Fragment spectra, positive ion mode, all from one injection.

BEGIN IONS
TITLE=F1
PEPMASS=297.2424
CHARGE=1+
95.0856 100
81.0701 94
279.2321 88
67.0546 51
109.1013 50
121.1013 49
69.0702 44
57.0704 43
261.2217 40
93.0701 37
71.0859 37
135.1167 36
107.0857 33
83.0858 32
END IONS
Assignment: Mass differences fit H2O to 279.2321, 2 H2O to 261.2217. Tentatively the lipid FA 18:1;O2 (C18H34O4, [M+H-H2O]+). Confidence 0.54. tR 263 s.

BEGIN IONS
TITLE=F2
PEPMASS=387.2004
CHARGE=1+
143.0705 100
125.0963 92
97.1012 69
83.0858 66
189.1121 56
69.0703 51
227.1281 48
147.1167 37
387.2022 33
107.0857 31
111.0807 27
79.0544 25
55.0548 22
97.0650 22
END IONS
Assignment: Small ions: 143.0705 C7H11O3+, 125.0963 C8H13O+, 97.1012 C7H13+. tR 266 s.

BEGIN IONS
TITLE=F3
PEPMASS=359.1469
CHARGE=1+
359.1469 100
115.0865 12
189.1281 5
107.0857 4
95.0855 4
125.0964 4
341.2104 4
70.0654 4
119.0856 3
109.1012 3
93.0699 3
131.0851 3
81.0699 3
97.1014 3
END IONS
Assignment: Small ions: 115.0865 C5H11N2O+, 107.0857 C8H11+, 95.0855 C7H11+. tR 266 s.

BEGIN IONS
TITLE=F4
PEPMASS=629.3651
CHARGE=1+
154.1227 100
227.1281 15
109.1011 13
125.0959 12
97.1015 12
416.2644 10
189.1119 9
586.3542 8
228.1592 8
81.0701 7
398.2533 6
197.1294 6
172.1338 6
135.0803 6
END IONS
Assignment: Ion C31H53N2O11+, likely [M+H]+ of C31H52N2O11; structure open. Confidence 0.79. tR 261 s.

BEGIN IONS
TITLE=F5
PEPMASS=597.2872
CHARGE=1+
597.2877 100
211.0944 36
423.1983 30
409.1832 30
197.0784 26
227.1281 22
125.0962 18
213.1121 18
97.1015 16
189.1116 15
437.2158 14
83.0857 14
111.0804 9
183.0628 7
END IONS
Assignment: Tentative composition C28H46NaO12+. tR 265 s.

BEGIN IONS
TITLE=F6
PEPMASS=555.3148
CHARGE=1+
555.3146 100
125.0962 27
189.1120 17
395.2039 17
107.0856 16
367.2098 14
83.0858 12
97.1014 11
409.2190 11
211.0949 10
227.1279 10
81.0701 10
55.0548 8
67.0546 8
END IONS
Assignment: Tentative composition C27H48NaO10+. tR 265 s.

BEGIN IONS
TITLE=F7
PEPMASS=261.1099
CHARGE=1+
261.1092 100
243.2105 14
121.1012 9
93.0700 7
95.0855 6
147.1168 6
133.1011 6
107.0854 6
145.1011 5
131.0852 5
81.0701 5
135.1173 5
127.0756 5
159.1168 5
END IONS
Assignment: Peaks explained: 121.1012 C9H13+, 93.0700 C7H9+. Ion C13H18NaO4+, likely [M+Na]+ of C13H18O4; structure open. Confidence 0.76. tR 263 s.

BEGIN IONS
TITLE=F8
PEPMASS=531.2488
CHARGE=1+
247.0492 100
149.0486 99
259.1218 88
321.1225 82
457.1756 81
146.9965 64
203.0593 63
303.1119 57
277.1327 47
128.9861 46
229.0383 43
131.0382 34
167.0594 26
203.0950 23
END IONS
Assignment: No annotation. tR 260 s.

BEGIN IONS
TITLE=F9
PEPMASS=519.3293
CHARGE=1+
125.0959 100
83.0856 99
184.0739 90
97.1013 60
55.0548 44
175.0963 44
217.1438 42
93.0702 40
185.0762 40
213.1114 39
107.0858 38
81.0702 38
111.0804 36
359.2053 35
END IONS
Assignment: Small ions: 125.0959 C8H13O+, 97.1013 C7H13+, 83.0856 C6H11+. Candidate ion formulas, none certain: C28H48NaO7+ (91% of fragment height). tR 254 s.

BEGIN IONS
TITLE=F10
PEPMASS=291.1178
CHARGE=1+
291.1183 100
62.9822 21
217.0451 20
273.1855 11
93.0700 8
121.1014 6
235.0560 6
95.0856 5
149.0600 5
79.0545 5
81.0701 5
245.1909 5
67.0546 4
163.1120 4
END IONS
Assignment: Mass differences fit C4H8 to 235.0560. Small ions: 121.1014 C9H13+, 95.0856 C7H11+, 93.0700 C7H9+. tR 261 s.

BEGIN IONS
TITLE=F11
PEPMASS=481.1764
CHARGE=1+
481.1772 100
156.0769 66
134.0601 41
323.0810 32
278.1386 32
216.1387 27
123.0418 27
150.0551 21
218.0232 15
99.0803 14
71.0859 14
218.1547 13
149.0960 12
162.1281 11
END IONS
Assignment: Fragment formulas: 156.0769 C6H10N3O2+, 134.0601 C8H8NO+. Ion C21H29N4O7S+, likely [M+H]+ of C21H28N4O7S; structure open. Confidence 0.76. tR 265 s.

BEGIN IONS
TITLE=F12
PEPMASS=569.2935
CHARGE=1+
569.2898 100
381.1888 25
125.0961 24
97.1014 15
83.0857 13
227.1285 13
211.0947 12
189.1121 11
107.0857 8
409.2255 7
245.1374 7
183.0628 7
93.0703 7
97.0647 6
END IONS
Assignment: Small ions: 125.0961 C8H13O+, 97.1014 C7H13+, 83.0857 C6H11+. Candidate ion formulas, none certain: C27H46NaO11+ (82% of fragment height). The first would be C27H46O11 as [M+Na]+. tR 262 s.

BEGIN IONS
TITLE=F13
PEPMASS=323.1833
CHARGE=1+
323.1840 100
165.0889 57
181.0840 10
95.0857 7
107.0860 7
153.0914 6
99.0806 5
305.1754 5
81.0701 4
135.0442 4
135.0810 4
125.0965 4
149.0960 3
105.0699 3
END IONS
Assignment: Small ions: 153.0914 C9H13O2+, 107.0860 C8H11+, 95.0857 C7H11+. Candidate ion formulas, none certain: C16H28NaO5+ (95% of fragment height). tR 259 s.

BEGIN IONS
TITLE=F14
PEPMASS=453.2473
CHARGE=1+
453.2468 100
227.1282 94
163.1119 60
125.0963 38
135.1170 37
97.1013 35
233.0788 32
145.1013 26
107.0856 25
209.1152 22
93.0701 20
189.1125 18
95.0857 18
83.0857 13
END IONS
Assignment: The ion at 227.1282 would be the monomer if this is a proton-bound dimer. Small ions: 163.1119 C11H15O+, 135.1170 C10H15+, 125.0963 C8H13O+. tR 256 s.

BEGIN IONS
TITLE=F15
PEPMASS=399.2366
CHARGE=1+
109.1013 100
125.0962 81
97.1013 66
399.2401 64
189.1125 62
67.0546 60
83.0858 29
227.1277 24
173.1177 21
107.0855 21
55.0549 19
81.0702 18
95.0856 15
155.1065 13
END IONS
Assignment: Ion C21H35O7+, likely [M+H]+ of C21H34O7; structure open. Confidence 0.72. tR 253 s.

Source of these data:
Organism or sample type: Homo sapiens
Mass spectrometer: Q Exactive
Treatment: bacteriophage therapy with antibiotics
Material: saliva swab
Clinical group: Staphylococcus aureus device infection
Method: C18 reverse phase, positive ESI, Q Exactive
Extract: methanol-water (4:1)
Time: day 17
Data set: Bacteriophage
